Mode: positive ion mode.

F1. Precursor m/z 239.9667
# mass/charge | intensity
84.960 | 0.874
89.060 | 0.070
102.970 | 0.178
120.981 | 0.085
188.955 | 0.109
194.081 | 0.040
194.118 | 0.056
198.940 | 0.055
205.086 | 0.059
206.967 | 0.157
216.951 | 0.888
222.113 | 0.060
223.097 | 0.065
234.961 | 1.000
Reads as inorganic or metal-containing ion. (p = 0.80). tR 0.6 min.

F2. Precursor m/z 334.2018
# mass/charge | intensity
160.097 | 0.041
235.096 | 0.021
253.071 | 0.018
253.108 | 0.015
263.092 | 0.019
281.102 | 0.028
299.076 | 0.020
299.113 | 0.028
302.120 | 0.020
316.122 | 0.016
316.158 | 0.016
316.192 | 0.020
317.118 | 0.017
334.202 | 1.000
C19H28NO4+; most likely C19H27NO4 as [M+H]+. No structure assigned. A better scan would help confirm this. (p = 0.73). tR 0.7 min.
Assigned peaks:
  m/z 160.097 C7H14NO3+
  m/z 235.096 C13H15O4+ loss of C6H13N
  m/z 316.192 C19H26NO3+ loss of H2O
  m/z 334.202 precursor

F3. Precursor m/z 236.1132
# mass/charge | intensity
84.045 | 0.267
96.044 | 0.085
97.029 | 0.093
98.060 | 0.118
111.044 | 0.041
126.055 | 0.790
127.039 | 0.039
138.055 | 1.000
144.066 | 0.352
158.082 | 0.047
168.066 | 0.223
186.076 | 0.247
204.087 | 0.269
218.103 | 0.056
Likely Methyl 2-acetamido-2-deoxy-glucopyranoside, COC1OC(CO)C(O)C(O)C1NC(C)=O or a close isomer (C9H17NO6, [M+H]+). Class: Organooxygen compounds. (p = 0.78). tR 0.9 min.
Assigned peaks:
  m/z 84.045 C4H6NO+
  m/z 96.044 C5H6NO+
  m/z 97.029 C5H5O2+
  m/z 98.060 C5H8NO+
  m/z 111.044 C6H7O2+
  m/z 126.055 C6H8NO2+
  m/z 138.055 C7H8NO2+ loss of C2H10O4
  m/z 144.066 C6H10NO3+ loss of C3H8O3
  m/z 158.082 C7H12NO3+ loss of C2H6O3
  m/z 168.066 C8H10NO3+ loss of CH8O3
  m/z 186.076 C8H12NO4+ loss of CH6O2
  m/z 204.087 C8H14NO5+ loss of CH4O
  m/z 218.103 C9H16NO5+ loss of H2O

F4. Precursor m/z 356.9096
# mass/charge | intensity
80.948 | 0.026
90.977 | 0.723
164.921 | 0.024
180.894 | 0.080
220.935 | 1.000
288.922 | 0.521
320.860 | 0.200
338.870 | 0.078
Reads as inorganic or metal-containing ion. (p = 0.80). tR 0.6 min.

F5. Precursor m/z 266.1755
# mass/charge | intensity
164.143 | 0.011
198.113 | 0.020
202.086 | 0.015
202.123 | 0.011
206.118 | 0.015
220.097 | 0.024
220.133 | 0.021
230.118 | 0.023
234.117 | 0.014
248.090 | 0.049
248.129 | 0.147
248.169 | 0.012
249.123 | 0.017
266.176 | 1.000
The ion is C15H24NO3+. tR 0.7 min.

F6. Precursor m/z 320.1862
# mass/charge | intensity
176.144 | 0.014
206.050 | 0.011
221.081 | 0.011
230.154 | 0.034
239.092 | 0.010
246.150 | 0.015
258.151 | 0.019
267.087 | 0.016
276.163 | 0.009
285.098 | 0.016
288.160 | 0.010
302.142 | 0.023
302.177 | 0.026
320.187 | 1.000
Ion formula probably C18H26NO4+. tR 0.7 min.

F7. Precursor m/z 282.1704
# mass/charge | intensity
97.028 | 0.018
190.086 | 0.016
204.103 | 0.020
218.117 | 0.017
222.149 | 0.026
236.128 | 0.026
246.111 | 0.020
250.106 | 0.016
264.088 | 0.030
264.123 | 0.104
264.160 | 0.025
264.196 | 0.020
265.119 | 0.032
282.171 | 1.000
The ion is C15H24NO4+. A better scan would help confirm this. tR 0.7 min.

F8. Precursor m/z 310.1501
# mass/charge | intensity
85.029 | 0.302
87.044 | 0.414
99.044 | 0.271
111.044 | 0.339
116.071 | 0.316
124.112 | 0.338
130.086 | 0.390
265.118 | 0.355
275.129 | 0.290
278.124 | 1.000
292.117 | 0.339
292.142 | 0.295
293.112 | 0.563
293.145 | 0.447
C12H24NO8+; most likely C12H23NO8 as [M+H]+. No structure assigned. (p = 0.89). tR 0.8 min.
Assigned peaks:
  m/z 85.029 C4H5O2+
  m/z 87.044 C4H7O2+
  m/z 99.044 C5H7O2+
  m/z 111.044 C6H7O2+
  m/z 116.071 C5H10NO2+
  m/z 124.112 C8H14N+
  m/z 130.086 C6H12NO2+
  m/z 278.124 C11H20NO7+ loss of CH4O

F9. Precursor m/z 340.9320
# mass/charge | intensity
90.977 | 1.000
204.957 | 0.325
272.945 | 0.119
Reads as inorganic or metal-containing ion. (p = 0.80). tR 0.6 min.

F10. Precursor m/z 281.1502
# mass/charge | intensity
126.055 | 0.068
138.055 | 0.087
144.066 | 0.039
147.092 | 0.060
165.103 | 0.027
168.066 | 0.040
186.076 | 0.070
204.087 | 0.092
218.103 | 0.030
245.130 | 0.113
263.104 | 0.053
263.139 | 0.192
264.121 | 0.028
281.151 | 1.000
The ion is C14H21N2O4+. A better scan would help confirm this. (p = 0.93). tR 0.8 min.
Assigned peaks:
  m/z 126.055 C6H8NO2+
  m/z 138.055 C7H8NO2+
  m/z 144.066 C6H10NO3+
  m/z 147.092 C9H11N2+
  m/z 165.103 C9H13N2O+
  m/z 168.066 C8H10NO3+
  m/z 186.076 C8H12NO4+ loss of C6H9N
  m/z 263.139 C14H19N2O3+ loss of H2O
  m/z 281.151 precursor

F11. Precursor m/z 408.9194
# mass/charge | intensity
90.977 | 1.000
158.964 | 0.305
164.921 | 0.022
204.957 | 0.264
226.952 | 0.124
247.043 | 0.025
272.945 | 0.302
Reads as inorganic or metal-containing ion. (p = 0.80). tR 0.6 min.

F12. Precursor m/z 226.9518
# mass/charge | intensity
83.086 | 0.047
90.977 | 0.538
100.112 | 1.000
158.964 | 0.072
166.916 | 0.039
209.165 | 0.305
Reads as salt cluster ion (C3H3O6Na4+). A better scan would help confirm this. (p = 0.95). tR 0.6 min.

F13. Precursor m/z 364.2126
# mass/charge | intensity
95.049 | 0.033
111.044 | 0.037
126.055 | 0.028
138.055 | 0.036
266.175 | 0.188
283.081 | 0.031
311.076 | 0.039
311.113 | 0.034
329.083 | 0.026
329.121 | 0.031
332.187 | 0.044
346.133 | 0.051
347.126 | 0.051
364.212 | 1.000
Neutral losses: CH4O to 332.187. By mass alone: 138.055 C7H8NO2+, 126.055 C6H8NO2+, 111.044 C6H7O2+, 95.049 C6H7O+. Ranked ion formulas (unconfirmed): C20H30NO5+ (score 0.18, explains 53%). tR 0.7 min.

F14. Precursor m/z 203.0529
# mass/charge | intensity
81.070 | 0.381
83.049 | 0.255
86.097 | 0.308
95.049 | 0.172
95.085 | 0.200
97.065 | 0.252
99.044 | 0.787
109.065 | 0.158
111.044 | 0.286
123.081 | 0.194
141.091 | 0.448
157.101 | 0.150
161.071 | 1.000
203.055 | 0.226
Unassigned. tR 0.7 min.

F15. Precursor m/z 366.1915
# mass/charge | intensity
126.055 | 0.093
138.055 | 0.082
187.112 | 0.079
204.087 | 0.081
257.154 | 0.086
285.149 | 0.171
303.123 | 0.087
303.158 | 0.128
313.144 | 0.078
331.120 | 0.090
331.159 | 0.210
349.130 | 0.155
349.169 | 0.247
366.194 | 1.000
By mass alone: 138.055 C7H8NO2+, 126.055 C6H8NO2+. tR 0.8 min.

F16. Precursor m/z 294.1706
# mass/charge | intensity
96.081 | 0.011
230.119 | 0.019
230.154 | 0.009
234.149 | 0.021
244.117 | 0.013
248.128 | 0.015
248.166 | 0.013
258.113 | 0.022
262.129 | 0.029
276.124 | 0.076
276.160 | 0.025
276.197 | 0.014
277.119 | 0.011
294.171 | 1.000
The ion is C16H24NO4+. A better scan would help confirm this. (p = 0.97). tR 0.7 min.
Assigned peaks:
  m/z 96.081 C6H10N+
  m/z 230.119 C14H16NO2+ loss of C2H8O2
  m/z 230.154 C15H20NO+ loss of CH2O2 + H2O
  m/z 234.149 C14H20NO2+ loss of C2H4O2
  m/z 248.128 C14H18NO3+ loss of C2H6O
  m/z 248.166 C15H22NO2+ loss of CH2O2
  m/z 276.160 C16H22NO3+ loss of H2O
  m/z 294.171 precursor

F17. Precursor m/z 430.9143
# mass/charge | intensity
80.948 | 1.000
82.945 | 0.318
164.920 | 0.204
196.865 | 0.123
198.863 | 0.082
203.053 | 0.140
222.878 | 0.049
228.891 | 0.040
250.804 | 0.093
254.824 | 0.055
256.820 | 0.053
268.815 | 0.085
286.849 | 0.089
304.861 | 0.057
Reads as inorganic or metal-containing ion. (p = 0.80). tR 0.6 min.

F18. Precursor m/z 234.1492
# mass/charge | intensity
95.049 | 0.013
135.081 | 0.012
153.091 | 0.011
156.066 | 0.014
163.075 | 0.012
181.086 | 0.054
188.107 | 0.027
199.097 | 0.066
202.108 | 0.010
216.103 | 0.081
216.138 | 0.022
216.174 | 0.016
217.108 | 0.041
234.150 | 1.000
Ion formula probably C14H20NO2+. A better scan would help confirm this. tR 0.7 min.

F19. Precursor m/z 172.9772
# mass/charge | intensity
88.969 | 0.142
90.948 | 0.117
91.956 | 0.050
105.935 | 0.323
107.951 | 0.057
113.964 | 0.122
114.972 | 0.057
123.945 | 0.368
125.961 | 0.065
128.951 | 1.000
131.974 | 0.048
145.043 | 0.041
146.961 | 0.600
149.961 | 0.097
Reads as inorganic or metal-containing ion. (p = 0.80). tR 0.9 min.

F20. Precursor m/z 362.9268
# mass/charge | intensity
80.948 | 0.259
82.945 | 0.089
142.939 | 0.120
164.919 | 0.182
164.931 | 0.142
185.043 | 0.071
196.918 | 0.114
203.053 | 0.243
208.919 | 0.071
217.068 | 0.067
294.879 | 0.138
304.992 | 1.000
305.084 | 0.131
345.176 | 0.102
Reads as inorganic or metal-containing ion. (p = 0.80). tR 0.6 min.

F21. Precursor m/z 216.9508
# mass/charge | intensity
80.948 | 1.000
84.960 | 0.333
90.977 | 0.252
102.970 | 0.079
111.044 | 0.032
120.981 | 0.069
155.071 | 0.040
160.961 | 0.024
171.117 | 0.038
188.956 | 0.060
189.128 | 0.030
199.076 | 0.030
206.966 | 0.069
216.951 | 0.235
Reads as inorganic or metal-containing ion. (p = 0.80). tR 0.6 min.

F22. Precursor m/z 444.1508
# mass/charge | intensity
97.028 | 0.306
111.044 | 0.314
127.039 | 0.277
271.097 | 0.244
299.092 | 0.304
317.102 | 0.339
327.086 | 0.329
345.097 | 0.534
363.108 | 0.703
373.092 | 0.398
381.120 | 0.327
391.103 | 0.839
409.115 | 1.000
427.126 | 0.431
C19H26NO11+; most likely C19H22O11 as [M+NH4]+. No structure assigned. (p = 0.96). tR 0.8 min.
Assigned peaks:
  m/z 97.028 C5H5O2+
  m/z 111.044 C6H7O2+
  m/z 127.039 C6H7O3+
  m/z 271.097 C16H15O4+
  m/z 299.092 C17H15O5+
  m/z 317.102 C17H17O6+
  m/z 327.086 C18H15O6+
  m/z 345.097 C18H17O7+ loss of CH9NO4
  m/z 363.108 C18H19O8+ loss of CH7NO3
  m/z 373.092 C19H17O8+ loss of H9NO3
  m/z 391.103 C19H19O9+ loss of 2 H2O + NH3

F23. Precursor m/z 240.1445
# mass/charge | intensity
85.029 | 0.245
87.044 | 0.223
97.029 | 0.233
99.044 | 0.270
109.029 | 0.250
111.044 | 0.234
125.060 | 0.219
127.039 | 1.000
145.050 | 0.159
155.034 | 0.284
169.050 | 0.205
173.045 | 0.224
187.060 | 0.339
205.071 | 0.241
Unassigned. tR 0.9 min.

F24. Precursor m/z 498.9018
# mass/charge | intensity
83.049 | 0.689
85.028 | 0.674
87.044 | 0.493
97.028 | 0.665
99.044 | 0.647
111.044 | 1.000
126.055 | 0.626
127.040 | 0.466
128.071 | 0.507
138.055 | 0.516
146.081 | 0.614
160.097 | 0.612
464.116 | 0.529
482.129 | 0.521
Reads as inorganic or metal-containing ion. A better scan would help confirm this. (p = 0.78). tR 0.6 min.

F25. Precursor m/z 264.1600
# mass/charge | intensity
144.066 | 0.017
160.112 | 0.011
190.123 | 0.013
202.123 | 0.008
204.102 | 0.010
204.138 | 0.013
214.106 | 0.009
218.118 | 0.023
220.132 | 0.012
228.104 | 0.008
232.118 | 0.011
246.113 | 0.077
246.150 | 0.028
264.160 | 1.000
The ion is C15H22NO3+. (p = 0.95). tR 0.6 min.
Assigned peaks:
  m/z 144.066 C6H10NO3+
  m/z 160.112 C11H14N+
  m/z 190.123 C12H16NO+ loss of C3H6O2
  m/z 202.123 C13H16NO+ loss of C2H6O2
  m/z 204.102 C12H14NO2+ loss of C3H8O
  m/z 204.138 C13H18NO+ loss of C2H4O2
  m/z 218.118 C13H16NO2+ loss of C2H6O
  m/z 246.150 C15H20NO2+ loss of H2O
  m/z 264.160 precursor

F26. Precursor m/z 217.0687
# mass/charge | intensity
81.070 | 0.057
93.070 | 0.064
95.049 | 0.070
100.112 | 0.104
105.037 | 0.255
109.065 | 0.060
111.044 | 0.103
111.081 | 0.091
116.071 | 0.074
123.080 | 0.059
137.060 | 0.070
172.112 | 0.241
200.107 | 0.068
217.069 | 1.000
By mass alone: 109.065 C7H9O+, 95.049 C6H7O+, 93.070 C7H9+. tR 0.7 min.

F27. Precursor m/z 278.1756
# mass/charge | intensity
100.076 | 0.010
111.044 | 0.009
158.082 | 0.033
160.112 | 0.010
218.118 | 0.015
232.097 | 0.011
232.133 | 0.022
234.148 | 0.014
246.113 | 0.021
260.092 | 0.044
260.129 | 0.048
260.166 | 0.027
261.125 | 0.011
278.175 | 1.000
Ion formula probably C16H24NO3+. (p = 0.85). tR 0.7 min.
Assigned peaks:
  m/z 100.076 C5H10NO+
  m/z 111.044 C6H7O2+
  m/z 158.082 C7H12NO3+
  m/z 160.112 C11H14N+
  m/z 218.118 C13H16NO2+ loss of C3H8O
  m/z 232.133 C14H18NO2+ loss of C2H6O
  m/z 260.166 C16H22NO2+ loss of H2O
  m/z 278.175 precursor

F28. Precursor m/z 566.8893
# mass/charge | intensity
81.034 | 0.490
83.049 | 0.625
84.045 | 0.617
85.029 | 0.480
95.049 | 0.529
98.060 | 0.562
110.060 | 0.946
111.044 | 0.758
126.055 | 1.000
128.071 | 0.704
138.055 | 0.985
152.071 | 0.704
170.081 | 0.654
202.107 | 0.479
Reads as inorganic or metal-containing ion. A better scan would help confirm this. (p = 0.77). tR 0.6 min.

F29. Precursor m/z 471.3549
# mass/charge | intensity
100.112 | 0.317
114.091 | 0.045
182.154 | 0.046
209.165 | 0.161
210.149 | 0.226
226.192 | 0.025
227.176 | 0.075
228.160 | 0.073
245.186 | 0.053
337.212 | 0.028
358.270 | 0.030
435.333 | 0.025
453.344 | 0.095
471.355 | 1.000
Tentatively NCCCCCCNC(=O)CCCCC(=O)NCCCCCCNC(=O)CCCCC(=O)O or a related isomer (C24H46N4O5, [M+H]+). (p = 0.52). tR 0.7 min.
Chance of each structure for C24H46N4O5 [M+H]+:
  23% NCCCCCCNC(=O)CCCCC(=O)NCCCCCCNC(=O)CCCCC(=O)O
  77% something else
Assigned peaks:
  m/z 100.112 C6H14N+
  m/z 114.091 C6H12NO+
  m/z 182.154 C11H20NO+
  m/z 209.165 C12H21N2O+
  m/z 210.149 C12H20NO2+
  m/z 226.192 C12H24N3O+
  m/z 227.176 C12H23N2O2+
  m/z 228.160 C12H22NO3+
  m/z 245.186 C12H25N2O3+
  m/z 358.270 C18H36N3O4+
  m/z 435.333 C24H43N4O3+ loss of 2 H2O
  m/z 453.344 C24H45N4O4+ loss of H2O
  m/z 471.355 precursor

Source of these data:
Source given for the study: environmental samples
MS platform: Q Exactive
Study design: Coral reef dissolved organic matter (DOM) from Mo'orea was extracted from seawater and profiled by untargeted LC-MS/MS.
Material: seawater DOM (PPL extract)
Method: Q Exactive LC-MS/MS, PPL extract
Setting: coral reef, Mo'orea
Dataset: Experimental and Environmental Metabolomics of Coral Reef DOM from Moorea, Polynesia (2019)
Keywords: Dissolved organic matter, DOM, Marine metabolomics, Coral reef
